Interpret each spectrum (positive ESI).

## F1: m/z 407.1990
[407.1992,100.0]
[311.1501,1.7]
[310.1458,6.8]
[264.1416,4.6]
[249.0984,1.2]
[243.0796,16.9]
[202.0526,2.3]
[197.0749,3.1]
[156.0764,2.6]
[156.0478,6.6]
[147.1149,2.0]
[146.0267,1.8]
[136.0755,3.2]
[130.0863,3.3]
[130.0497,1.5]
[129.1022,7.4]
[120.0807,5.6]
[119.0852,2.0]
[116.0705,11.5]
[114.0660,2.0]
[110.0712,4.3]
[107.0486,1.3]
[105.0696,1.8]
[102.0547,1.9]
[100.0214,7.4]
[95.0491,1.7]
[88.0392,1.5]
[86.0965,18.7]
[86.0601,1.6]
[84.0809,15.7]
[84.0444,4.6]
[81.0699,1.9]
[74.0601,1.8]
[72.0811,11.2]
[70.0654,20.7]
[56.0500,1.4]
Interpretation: Small ions: 156.0764 C6H10N3O2+, 130.0863 C6H12NO2+, 130.0497 C5H8NO3+, 129.1022 C6H13N2O+, 120.0807 C8H10N+, 119.0852 C9H11+, 116.0705 C5H10NO2+, 114.0660 C4H8N3O+, 110.0712 C5H8N3+, 105.0696 C8H9+, 102.0547 C4H8NO2+, 95.0491 C6H7O+, 88.0392 C3H6NO2+, 86.0965 C5H12N+, 86.0601 C4H8NO+, 84.0809 C5H10N+, 84.0444 C4H6NO+, 81.0699 C6H9+, 74.0601 C3H8NO+, 72.0811 C4H10N+, 70.0654 C4H8N+, 56.0500 C3H6N+. Commonly read as 120.0807 (phenylalanine immonium), 110.0712 (histidine immonium), 86.0965 (leucine or isoleucine immonium), though other structures fit. Formula candidates: C21H31N2O4S+, score 0.28. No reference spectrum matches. Elutes at 2.0 min.

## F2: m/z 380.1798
[282.1155,3.7]
[281.1127,19.2] C13H17N2O5+ loss of C5H9NO
[263.1021,3.5]
[246.0758,3.8]
[235.1071,7.1] C12H15N2O3+ loss of C6H11NO3
[215.1027,28.5] C9H15N2O4+ loss of C9H11NO2
[201.1234,3.1]
[200.0714,3.6]
[194.0811,4.7] C10H12NO3+ loss of C8H14N2O3
[187.1077,26.3] C8H15N2O3+ loss of C10H11NO3
[186.1235,6.0] C8H16N3O2+ loss of C10H10O4
[173.1285,6.3] C8H17N2O2+
[169.0973,23.0] C8H13N2O2+
[167.0905,3.1]
[166.0863,34.2] C9H12NO2+
[152.0706,3.6]
[143.1180,6.9] C7H15N2O+
[132.1017,3.1]
[130.0861,4.8] C6H12NO2+
[129.1022,10.7] C6H13N2O+
[120.0807,33.4] C8H10N+
[116.0706,8.4] C5H10NO2+
[110.0714,5.2] C5H8N3+
[88.0393,3.9]
[86.0965,26.3] C5H12N+
[84.0809,17.5] C5H10N+
[84.0446,3.4]
[73.0844,4.4]
[72.0811,100.0] C4H10N+
[70.0655,16.1] C4H8N+
[60.0448,3.4]
[55.0548,4.8] C4H7+
Interpretation: [M+H]+ of C18H25N3O6; a weak lead is Val-Asp-Phe, CC(C)C(N)C(=O)NC(CC(=O)O)C(=O)NC(Cc1ccccc1)C(=O)O or something close to it. Likely class: Polypeptides. Elutes at 2.1 min.
Possible structures for C18H25N3O6 [M+H]+ (probability): Val-Asp-Phe, CC(C)C(N)C(=O)NC(CC(=O)O)C(=O)NC(Cc1ccccc1)C(=O)O 0.58; something else 0.42

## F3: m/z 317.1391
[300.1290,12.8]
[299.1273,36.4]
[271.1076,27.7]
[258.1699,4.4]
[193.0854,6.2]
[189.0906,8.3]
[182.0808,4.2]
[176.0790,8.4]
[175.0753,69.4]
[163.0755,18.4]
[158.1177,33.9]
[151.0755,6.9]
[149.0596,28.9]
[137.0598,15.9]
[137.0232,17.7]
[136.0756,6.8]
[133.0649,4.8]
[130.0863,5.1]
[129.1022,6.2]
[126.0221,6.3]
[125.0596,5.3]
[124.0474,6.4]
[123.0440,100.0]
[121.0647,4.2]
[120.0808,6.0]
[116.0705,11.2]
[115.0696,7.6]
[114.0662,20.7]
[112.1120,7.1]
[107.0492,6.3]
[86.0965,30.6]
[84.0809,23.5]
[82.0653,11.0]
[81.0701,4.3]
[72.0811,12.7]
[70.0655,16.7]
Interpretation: Small ions: 158.1177 C8H16NO2+, 136.0756 C8H10NO+, 130.0863 C6H12NO2+, 129.1022 C6H13N2O+, 125.0596 C7H9O2+, 123.0440 C7H7O2+, 120.0808 C8H10N+, 116.0705 C5H10NO2+, 114.0662 C4H8N3O+, 112.1120 C7H14N+, 107.0492 C7H7O+, 86.0965 C5H12N+, 84.0809 C5H10N+, 82.0653 C5H8N+, 72.0811 C4H10N+, 70.0655 C4H8N+. Commonly read as 86.0965 (leucine or isoleucine immonium), 84.0809 (lysine or pipecolate immonium), 70.0655 (proline immonium), though other structures fit. Formula: undetermined. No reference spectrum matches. Elutes at 2.0 min.

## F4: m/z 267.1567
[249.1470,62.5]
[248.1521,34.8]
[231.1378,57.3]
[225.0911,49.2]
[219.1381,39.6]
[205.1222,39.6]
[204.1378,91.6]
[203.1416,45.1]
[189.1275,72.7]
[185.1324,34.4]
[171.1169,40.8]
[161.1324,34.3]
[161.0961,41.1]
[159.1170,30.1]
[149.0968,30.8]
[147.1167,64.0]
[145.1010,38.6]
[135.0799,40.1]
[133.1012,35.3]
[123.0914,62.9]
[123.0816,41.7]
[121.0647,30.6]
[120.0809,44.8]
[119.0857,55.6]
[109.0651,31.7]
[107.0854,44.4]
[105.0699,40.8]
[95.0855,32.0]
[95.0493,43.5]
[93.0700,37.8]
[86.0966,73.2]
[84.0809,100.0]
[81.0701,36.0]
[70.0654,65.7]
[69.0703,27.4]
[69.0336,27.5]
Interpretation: Precursor loses H2O to 249.1470, CH2O2 + H2O to 203.1416. Small ions: 123.0914 C7H11N2+, 120.0809 C8H10N+, 95.0855 C7H11+, 86.0966 C5H12N+, 84.0809 C5H10N+, 81.0701 C6H9+, 70.0654 C4H8N+, 69.0703 C5H9+, 69.0336 C4H5O+. Commonly read as 120.0809 (phenylalanine immonium), 86.0966 (leucine or isoleucine immonium), 84.0809 (lysine or pipecolate immonium), though other structures fit. Formula: undetermined. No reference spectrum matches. Elutes at 2.0 min.

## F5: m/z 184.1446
[184.1444,100.0] precursor
[167.1063,1.9]
[166.0862,2.2]
[156.1495,11.5] C8H18N3+ loss of CO
[138.0912,3.0] C8H12NO+ loss of CH6N2
[131.9742,2.2]
[124.0757,6.1] C7H10NO+ loss of C2H8N2
[121.1011,1.6]
[119.0854,1.5]
[115.1310,3.9]
[114.1277,49.7] C7H16N+ loss of C2H2N2O
[113.9637,5.7]
[100.1120,12.5] C6H14N+ loss of C3H4N2O
[84.9597,2.6]
[83.0856,3.2] C6H11+ loss of C3H7N3O
Interpretation: Best ion formula, uncertain: C9H18N3O+. Elutes at 2.0 min.
Possible structures for C9H17N3O [M+H]+ (probability): CCCCCC1C(=O)N=C(N)N1C (in silico) 0.12; something else 0.88

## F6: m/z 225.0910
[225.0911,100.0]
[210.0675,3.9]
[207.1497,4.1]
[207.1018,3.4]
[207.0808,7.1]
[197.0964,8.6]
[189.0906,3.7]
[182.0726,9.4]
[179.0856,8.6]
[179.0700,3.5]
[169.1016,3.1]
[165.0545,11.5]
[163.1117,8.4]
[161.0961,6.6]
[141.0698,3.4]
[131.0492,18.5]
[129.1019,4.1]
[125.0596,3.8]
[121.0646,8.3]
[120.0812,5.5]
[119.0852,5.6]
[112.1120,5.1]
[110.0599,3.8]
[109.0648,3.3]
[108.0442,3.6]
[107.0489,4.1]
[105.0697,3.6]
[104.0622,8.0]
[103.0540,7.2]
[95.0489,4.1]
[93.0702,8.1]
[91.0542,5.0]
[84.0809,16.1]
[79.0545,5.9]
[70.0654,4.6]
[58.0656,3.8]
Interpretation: Precursor loses H2O to 207.0808, CO to 197.0964, CH2O2 to 179.0856. Small ions: 169.1016 C13H13+, 163.1117 C11H15O+, 141.0698 C11H9+, 120.0812 C8H10N+, 119.0852 C9H11+, 105.0697 C8H9+, 103.0540 C8H7+, 93.0702 C7H9+, 91.0542 C7H7+, 84.0809 C5H10N+, 79.0545 C6H7+, 70.0654 C4H8N+, 58.0656 C3H8N+. Commonly read as 120.0812 (phenylalanine immonium), 91.0542 (benzyl or tropylium), 84.0809 (lysine or pipecolate immonium), though other structures fit. Formula: undetermined. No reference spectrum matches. Elutes at 2.0 min.

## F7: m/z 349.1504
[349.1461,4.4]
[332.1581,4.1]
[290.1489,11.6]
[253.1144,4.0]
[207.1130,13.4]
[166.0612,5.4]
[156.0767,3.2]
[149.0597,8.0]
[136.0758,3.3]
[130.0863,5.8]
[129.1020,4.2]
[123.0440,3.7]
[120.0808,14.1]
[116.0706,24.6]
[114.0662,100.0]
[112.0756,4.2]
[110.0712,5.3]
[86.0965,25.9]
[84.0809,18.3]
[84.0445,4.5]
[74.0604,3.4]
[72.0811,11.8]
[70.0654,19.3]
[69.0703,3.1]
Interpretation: Small ions: 130.0863 C6H12NO2+, 120.0808 C8H10N+, 116.0706 C5H10NO2+, 114.0662 C4H8N3O+, 110.0712 C5H8N3+, 86.0965 C5H12N+, 84.0809 C5H10N+, 72.0811 C4H10N+, 70.0654 C4H8N+. Commonly read as 86.0965 (leucine or isoleucine immonium), 84.0809 (lysine or pipecolate immonium), 70.0654 (proline immonium), though other structures fit. Formula candidates: C16H21N4O5+, score 0.50. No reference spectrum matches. Elutes at 2.1 min.

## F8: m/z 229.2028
[229.2023,100.0] precursor
[226.0603,10.3]
[222.0438,13.0]
[220.0278,15.8]
[217.0555,15.8]
[212.1764,16.6] C11H22N3O+ loss of NH3
[195.0420,9.8]
[183.1126,5.7]
[183.0909,9.3]
[172.1329,21.5]
[168.0364,5.2]
[165.1026,5.6]
[156.1219,8.6]
[155.1179,97.1] C8H15N2O+ loss of C3H10N2
[154.1225,9.5] C9H16NO+ loss of C2H9N3
[147.1166,4.6]
[146.9961,5.4]
[133.1010,6.9]
[129.1386,8.9] C7H17N2+ loss of C4H8N2O
[128.9858,6.4]
[116.0704,8.7]
[113.0709,19.4] C5H9N2O+ loss of C6H16N2
[112.1121,17.4] C7H14N+ loss of C4H11N3O
[110.9753,4.6]
[109.1011,5.1] C8H13+ loss of C3H12N4O
[105.0698,4.8] C8H9+ loss of C3H16N4O
[98.9754,4.9]
[91.0541,4.6] C7H7+ loss of C4H18N4O
[86.0965,15.8] C5H12N+ loss of C6H13N3O
[84.0808,21.4] C5H10N+ loss of C6H15N3O
[81.0699,4.5] C6H9+ loss of C5H16N4O
[72.0810,12.6] C4H10N+ loss of C7H15N3O
[70.0654,8.9] C4H8N+ loss of C7H17N3O
[69.0703,7.7] C5H9+ loss of C6H16N4O
[67.0545,5.7] C5H7+ loss of C6H18N4O
[56.9653,7.3]
Interpretation: C11H25N4O+; most likely C11H24N4O as [M+H]+. No structure assigned. A better scan would help confirm this. Elutes at 2.0 min.
Possible structures for C11H24N4O [M+H]+ (probability): NCCCNCCCCN1CCCNC1=O (in silico) 0.14; N-(3-aminopropyl)-N'-(3-isocyanatopropyl)butane-1,4-diamine, NCCCNCCCCNCCCN=C=O 0.03; something else 0.83

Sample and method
Source: Mus musculus
Acquired on: Q Exactive
Preparation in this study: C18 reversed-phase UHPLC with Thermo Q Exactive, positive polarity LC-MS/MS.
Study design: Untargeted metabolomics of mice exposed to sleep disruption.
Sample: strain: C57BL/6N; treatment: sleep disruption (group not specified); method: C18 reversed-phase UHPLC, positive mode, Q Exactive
Project: ONR MouseStudy
Tags: Sleep disruption
